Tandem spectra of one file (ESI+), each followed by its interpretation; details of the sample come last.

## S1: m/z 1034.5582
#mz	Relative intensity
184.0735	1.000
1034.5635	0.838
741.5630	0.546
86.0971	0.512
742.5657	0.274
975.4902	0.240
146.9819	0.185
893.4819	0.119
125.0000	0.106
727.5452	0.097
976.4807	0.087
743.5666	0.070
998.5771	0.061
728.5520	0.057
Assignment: Mass differences fit C3H9N to 975.4902. By mass alone: 86.0971 C5H12N+. Retention time: 6.7 min.

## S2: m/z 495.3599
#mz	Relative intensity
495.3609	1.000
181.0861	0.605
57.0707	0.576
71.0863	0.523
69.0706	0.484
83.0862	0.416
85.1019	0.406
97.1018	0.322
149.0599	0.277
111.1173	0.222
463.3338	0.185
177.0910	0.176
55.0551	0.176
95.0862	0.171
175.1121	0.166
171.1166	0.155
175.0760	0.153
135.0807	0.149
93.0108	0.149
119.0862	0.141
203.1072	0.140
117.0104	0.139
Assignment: Mass differences fit CH4O to 463.3338. Ranked ion formulas (unconfirmed): C29H52O4P+ 0.79. Top candidate: [M+H]+ of C29H51O4P. Under C29H52O4P+: peaks explained: 463.3338 C28H48O3P+, 175.1121 C12H15O+, 171.1166 C13H15+, 135.0807 C9H11O+, 119.0862 C9H11+, 111.1173 C8H15+, 97.1018 C7H13+, 95.0862 C7H11+, 85.1019 C6H13+, 83.0862 C6H11+, 71.0863 C5H11+, 69.0706 C5H9+, 57.0707 C4H9+, 55.0551 C4H7+. Retention time: 7.2 min.

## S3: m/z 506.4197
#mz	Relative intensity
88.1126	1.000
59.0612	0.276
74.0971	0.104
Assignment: By mass alone: 88.1126 C5H14N+, 74.0971 C4H12N+, 59.0612 C2H7N2+. Ranked ion formulas (unconfirmed): C32H52N5+ 0.11. Retention time: 4.5 min.

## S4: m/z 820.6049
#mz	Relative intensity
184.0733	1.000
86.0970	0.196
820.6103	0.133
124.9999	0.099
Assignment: Tentative composition C44H87NO10P+. This ion alone may not settle the call. Estimated probability 0.67. Retention time: 4.2 min.
Annotated peaks: 820.6103 = C44H87NO10P+ (precursor); 124.9999 = C2H6O4P+; 86.0970 = C5H12N+

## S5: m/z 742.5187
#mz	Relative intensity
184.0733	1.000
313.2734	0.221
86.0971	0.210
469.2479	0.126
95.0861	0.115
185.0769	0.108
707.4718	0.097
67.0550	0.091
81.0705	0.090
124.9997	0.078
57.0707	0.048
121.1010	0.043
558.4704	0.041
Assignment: By mass alone: 95.0861 C7H11+, 86.0971 C5H12N+, 81.0705 C6H9+, 67.0550 C5H7+. Retention time: 7.5 min.

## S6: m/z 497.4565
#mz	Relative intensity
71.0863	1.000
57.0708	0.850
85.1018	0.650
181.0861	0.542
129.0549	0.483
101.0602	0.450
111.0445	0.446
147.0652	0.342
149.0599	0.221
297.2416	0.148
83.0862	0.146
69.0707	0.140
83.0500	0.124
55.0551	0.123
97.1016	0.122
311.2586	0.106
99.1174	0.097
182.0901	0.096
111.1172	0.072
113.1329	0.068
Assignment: Tentative composition C31H61O4+. Estimated probability 0.74. Retention time: 7.1 min.
Annotated peaks: 311.2586 = C19H35O3+ (loss of C12H26O); 297.2416 = C18H33O3+; 147.0652 = C6H11O4+; 129.0549 = C6H9O3+; 113.1329 = C8H17+; 111.1172 = C8H15+; 111.0445 = C6H7O2+; 101.0602 = C5H9O2+; 99.1174 = C7H15+; 97.1016 = C7H13+; 85.1018 = C6H13+; 83.0862 = C6H11+; 83.0500 = C5H7O+; 71.0863 = C5H11+; 69.0707 = C5H9+; 57.0708 = C4H9+; 55.0551 = C4H7+

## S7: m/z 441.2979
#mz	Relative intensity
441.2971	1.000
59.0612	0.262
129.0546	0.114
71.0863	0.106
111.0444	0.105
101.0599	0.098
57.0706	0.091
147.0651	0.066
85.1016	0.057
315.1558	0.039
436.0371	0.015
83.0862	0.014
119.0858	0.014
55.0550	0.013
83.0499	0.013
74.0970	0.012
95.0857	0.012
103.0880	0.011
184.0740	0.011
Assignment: C26H42NaO4+; most likely C26H42O4 as [M+Na]+. No structure assigned. Class: Benzene and substituted derivatives. This ion alone may not settle the call. Estimated probability 0.85. Retention time: 4.0 min.
Annotated peaks: 441.2971 = C26H42NaO4+ (precursor); 315.1558 = C17H24NaO4+ (loss of C9H18); 147.0651 = C6H11O4+; 129.0546 = C6H9O3+; 119.0858 = C9H11+; 111.0444 = C6H7O2+; 101.0599 = C5H9O2+; 95.0857 = C7H11+; 85.1016 = C6H13+; 83.0862 = C6H11+; 83.0499 = C5H7O+; 71.0863 = C5H11+; 57.0706 = C4H9+; 55.0550 = C4H7+

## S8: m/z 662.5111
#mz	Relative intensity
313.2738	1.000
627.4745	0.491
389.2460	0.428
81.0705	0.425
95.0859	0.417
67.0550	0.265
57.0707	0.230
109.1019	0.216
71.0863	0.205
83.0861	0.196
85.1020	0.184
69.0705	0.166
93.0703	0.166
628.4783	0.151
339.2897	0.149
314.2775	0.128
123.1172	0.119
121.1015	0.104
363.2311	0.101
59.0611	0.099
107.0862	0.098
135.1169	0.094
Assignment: Mass differences fit H2O + NH3 to 627.4745. Ranked ion formulas (unconfirmed): C36H73NO7P+ 0.78. Top candidate: [M+H]+ of C36H72NO7P. Under C36H73NO7P+: peaks explained: 627.4745 C36H68O6P+, 389.2460 C20H38O5P+, 339.2897 C21H39O3+, 313.2738 C19H37O3+, 135.1169 C10H15+, 123.1172 C9H15+, 121.1015 C9H13+, 109.1019 C8H13+, 107.0862 C8H11+, 95.0859 C7H11+, 93.0703 C7H9+, 85.1020 C6H13+, 83.0861 C6H11+, 81.0705 C6H9+, 71.0863 C5H11+, 69.0705 C5H9+, 67.0550 C5H7+, 57.0707 C4H9+. Retention time: 6.4 min.

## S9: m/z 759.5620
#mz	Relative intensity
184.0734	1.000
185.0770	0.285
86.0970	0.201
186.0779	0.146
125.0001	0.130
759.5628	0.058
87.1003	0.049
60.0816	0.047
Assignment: Tentative composition C39H81N2NaO8P+. This ion alone may not settle the call. Estimated probability 0.63. Retention time: 6.5 min.
Annotated peaks: 759.5628 = C39H81N2NaO8P+ (precursor); 86.0970 = C5H12N+; 60.0816 = C3H10N+

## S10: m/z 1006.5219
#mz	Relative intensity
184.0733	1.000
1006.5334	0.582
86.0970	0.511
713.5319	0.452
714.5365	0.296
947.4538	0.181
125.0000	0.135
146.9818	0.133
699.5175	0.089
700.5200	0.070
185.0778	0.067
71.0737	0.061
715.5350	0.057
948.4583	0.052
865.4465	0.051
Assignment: Mass differences fit C3H9N to 947.4538. By mass alone: 86.0970 C5H12N+. Retention time: 5.5 min.

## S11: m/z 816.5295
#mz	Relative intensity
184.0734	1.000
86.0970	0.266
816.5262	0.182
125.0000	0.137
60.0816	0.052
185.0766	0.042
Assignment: By mass alone: 86.0970 C5H12N+, 60.0816 C3H10N+. Retention time: 5.5 min.

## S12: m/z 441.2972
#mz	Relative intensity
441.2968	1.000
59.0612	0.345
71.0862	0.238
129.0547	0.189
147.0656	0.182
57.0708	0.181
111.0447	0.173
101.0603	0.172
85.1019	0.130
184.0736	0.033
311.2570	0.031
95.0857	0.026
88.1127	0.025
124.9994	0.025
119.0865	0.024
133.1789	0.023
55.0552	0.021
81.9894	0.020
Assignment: C26H42NaO4+; most likely C26H42O4 as [M+Na]+. No structure assigned. Class: Benzene and substituted derivatives. This ion alone may not settle the call. Estimated probability 0.87. Retention time: 4.9 min.
Annotated peaks: 441.2968 = C26H42NaO4+ (precursor); 147.0656 = C6H11O4+; 129.0547 = C6H9O3+; 119.0865 = C9H11+; 111.0447 = C6H7O2+; 101.0603 = C5H9O2+; 95.0857 = C7H11+; 85.1019 = C6H13+; 71.0862 = C5H11+; 57.0708 = C4H9+; 55.0552 = C4H7+

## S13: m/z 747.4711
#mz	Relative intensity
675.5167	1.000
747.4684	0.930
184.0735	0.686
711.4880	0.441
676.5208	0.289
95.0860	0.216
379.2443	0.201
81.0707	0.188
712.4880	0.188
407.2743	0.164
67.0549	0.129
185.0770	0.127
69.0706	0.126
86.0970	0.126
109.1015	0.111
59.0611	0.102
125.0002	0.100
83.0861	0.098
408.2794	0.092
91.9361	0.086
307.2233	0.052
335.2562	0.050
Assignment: By mass alone: 109.1015 C8H13+, 95.0860 C7H11+, 86.0970 C5H12N+, 83.0861 C6H11+, 81.0707 C6H9+, 69.0706 C5H9+, 67.0549 C5H7+, 59.0611 C2H7N2+. Retention time: 6.6 min.

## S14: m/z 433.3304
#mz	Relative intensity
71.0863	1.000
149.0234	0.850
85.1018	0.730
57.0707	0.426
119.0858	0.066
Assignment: C27H45O4+; most likely C27H44O4 as [M+H]+. No structure assigned. Class: Benzene and substituted derivatives. Estimated probability 0.91. Retention time: 4.6 min.
Annotated peaks: 149.0234 = C8H5O3+; 119.0858 = C9H11+; 85.1018 = C6H13+; 71.0863 = C5H11+; 57.0707 = C4H9+
Chance of each structure for C27H44O4 [M+H]+: 14% CC(C)CCCCCCCOC(=O)c1ccccc1C(=O)OCCCCCCC(C)C; 9% 2-O-decyl 1-O-nonyl benzene-1,2-dicarboxylate, CCCCCCCCCCOC(=O)c1ccccc1C(=O)OCCCCCCCCC; 77% none of these

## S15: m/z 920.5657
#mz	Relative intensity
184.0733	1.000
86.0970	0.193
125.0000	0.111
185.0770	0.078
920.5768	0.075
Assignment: Tentative composition C50H83NO12P+. Class: Glycerophospholipids. Estimated probability 0.61. Retention time: 5.5 min.
Annotated peaks: 920.5768 = C50H83NO12P+ (precursor); 125.0000 = C2H6O4P+; 86.0970 = C5H12N+
Chance of each structure: 5% CCC=CCC=CCC=CCC=CCC=CCC=CCCC(=O)OCC(COP(=O)(O)OCC[N+](C)(C)C)OC(=O)CCCC=CCC1C(O)CC(O)OC1C=CC(O)CCCCC as [M+H]+; 4% CCC=CCC=CCC=CCC=CCC=CCC=CCCC(=O)OCC(COP(=O)(O)OCC[N+](C)(C)C)OC(=O)CCCCC(=O)CC1C(O)CC(O)C1C=CC(O)CCCCC as [M+H]+; 3% CCC=CCC=CCC=CCC=CCC=CCC=CCCC(=O)OC(COC(=O)CCCC=CCC1C(O)CC(O)OC1C=CC(O)CCCCC)COP(=O)([O-])OCC[N+](C)(C)C as [M+H]+; 88% none of these

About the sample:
Source: Homo sapiens
Preparation in this study: Plasma lipids extracted with chloroform/methanol (2:1); Ultimate 3000 LC with X-select CSH C18 column, Q-Exactive in data-dependent mode, ESI+ and ESI-; pooled plasma QC.
Material: plasma
Extract: chloroform/methanol (2:1)
Title: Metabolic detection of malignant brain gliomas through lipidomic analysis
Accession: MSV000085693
